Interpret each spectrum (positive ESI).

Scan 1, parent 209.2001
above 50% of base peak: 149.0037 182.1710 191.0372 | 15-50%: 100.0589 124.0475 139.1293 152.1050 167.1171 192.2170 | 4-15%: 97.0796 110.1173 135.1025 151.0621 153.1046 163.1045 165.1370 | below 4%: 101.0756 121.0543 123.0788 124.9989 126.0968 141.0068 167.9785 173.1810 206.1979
Ion formula probably C13H25N2+. A better scan would help confirm this. Some main peaks are unassigned, so the spectrum may be mixed. RT = 1628 s

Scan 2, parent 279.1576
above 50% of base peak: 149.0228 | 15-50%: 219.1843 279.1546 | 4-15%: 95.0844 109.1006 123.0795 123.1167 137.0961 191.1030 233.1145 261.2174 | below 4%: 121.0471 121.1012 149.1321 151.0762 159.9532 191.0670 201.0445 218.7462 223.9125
C16H23O4+; most likely C16H22O4 as [M+H]+. No structure assigned. (p = 0.84). RT = 1623 s.
Ranked candidates for C16H22O4 [M+H]+: 17% Dibutyl phthalate, CCCCOC(=O)c1ccccc1C(=O)OCCCC; 4% Diisobutyl phthalate, CC(C)COC(=O)c1ccccc1C(=O)OCC(C)C; 3% Octyl hydrogen phthalate, CCCCCCCCOC(=O)c1ccccc1C(=O)O; 76% something else
Peak assignments: m/z 149.0228 C8H5O3+ (C8H18O lost); m/z 137.0961 C9H13O+ (C7H10O3 lost); m/z 123.1167 C9H15+ (C7H8O4 lost); m/z 123.0795 C8H11O+ (C8H12O3 lost); m/z 109.1006 C8H13+ (C8H10O4 lost); m/z 95.0844 C7H11+ (C9H12O4 lost)

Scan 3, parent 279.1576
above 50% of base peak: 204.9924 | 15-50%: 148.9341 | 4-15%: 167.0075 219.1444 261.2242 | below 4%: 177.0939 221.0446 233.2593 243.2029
Ion formula C16H23O4+; adduct and structure open. A better scan would help confirm this. Some main peaks are unassigned, so the spectrum may be mixed. RT = 1624 s

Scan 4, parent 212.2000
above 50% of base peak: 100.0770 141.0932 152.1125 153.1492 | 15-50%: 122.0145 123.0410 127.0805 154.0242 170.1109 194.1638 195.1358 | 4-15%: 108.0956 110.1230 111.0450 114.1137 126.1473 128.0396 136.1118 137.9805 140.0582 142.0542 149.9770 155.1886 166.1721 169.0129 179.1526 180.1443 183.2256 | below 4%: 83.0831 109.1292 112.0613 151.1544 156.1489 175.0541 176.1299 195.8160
Ion formula probably C13H26NO+. Some main peaks are unassigned, so the spectrum may be mixed. RT = 1604 s

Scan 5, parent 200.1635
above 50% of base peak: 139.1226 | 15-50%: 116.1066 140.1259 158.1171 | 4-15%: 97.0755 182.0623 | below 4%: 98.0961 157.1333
Ion formula probably C11H22NO2+. This spectrum alone may not be enough to confirm it. RT = 1672 s

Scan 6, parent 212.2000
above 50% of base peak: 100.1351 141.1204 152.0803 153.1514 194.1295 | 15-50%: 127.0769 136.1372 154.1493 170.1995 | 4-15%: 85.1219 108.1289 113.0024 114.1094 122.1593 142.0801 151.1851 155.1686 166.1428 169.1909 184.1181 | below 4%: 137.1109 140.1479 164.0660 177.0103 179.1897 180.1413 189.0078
Ion formula probably C13H26NO+. Some main peaks are unassigned, so the spectrum may be mixed. RT = 1643 s

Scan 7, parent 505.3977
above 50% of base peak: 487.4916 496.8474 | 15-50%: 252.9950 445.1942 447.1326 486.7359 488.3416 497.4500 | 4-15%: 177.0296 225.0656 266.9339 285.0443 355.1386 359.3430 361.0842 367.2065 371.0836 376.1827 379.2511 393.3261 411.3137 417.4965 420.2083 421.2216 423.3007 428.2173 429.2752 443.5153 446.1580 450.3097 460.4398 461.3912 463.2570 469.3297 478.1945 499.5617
Ion formula probably C30H53N2O4+. A better scan would help confirm this. Some main peaks are unassigned, so the spectrum may be mixed. RT = 1661 s

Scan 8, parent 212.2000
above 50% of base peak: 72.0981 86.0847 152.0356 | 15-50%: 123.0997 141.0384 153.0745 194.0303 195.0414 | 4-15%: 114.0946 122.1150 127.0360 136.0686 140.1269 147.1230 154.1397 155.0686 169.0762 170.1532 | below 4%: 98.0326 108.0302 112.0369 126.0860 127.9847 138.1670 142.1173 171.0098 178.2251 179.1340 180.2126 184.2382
Ion formula probably C13H26NO+. A better scan would help confirm this. Some main peaks are unassigned, so the spectrum may be mixed. RT = 1662 s

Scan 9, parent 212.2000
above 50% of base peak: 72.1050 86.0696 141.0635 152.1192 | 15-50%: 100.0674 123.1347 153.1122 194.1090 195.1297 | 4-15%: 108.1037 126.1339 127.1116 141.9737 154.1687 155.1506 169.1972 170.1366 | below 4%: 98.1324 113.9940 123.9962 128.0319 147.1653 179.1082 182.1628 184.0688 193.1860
Ion formula probably C13H26NO+. Some main peaks are unassigned, so the spectrum may be mixed. RT = 1623 s

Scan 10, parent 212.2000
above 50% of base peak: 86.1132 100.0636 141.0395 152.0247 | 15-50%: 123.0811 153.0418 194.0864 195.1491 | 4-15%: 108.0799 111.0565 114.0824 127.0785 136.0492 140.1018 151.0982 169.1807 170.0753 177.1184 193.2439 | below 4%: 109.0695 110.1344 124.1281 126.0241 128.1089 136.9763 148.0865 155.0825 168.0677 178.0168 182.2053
Ion formula probably C13H26NO+. A better scan would help confirm this. Some main peaks are unassigned, so the spectrum may be mixed. RT = 1683 s

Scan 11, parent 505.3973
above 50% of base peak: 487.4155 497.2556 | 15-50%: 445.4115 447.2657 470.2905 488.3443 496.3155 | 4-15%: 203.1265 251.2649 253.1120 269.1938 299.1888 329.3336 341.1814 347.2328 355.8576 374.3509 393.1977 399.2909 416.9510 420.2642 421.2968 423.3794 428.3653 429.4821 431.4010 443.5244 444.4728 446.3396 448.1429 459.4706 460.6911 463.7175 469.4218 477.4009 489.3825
Ion formula probably C30H53N2O4+. A better scan would help confirm this. Some main peaks are unassigned, so the spectrum may be mixed. RT = 1681 s

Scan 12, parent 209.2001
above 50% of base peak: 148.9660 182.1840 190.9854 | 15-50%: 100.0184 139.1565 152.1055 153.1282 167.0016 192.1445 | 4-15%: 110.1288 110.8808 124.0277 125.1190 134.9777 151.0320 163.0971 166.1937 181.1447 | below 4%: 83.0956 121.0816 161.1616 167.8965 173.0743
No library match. No confident formula. Precursor loses HNCO to 166.1937. RT = 1597 s

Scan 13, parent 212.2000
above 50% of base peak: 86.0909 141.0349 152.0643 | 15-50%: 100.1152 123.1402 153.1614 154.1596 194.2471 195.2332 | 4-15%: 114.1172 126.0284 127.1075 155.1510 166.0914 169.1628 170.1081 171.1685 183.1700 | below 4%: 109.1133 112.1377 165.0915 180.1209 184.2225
Ion formula probably C13H26NO+. A better scan would help confirm this. Some main peaks are unassigned, so the spectrum may be mixed. RT = 1654 s

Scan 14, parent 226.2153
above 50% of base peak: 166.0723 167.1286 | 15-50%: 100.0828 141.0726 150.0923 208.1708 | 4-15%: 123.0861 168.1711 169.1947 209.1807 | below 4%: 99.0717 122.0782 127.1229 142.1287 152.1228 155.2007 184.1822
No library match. No confident formula. Small ions: 169.1947 C12H25+. RT = 1667 s

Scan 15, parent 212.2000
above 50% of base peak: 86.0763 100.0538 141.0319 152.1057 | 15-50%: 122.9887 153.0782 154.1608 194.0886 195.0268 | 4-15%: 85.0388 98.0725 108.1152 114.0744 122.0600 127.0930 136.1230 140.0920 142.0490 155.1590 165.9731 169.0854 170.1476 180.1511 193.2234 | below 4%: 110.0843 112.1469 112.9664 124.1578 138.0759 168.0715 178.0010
Ion formula probably C13H26NO+. A better scan would help confirm this. Some main peaks are unassigned, so the spectrum may be mixed. RT = 1672 s

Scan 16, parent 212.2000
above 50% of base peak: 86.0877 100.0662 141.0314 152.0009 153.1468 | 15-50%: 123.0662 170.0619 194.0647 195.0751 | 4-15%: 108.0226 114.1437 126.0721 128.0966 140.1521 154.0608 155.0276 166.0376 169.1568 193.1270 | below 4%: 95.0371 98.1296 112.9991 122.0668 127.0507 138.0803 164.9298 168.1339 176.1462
Ion formula probably C13H26NO+. A better scan would help confirm this. Some main peaks are unassigned, so the spectrum may be mixed. RT = 1633 s

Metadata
Instrument: LTQ Velos ETD
Study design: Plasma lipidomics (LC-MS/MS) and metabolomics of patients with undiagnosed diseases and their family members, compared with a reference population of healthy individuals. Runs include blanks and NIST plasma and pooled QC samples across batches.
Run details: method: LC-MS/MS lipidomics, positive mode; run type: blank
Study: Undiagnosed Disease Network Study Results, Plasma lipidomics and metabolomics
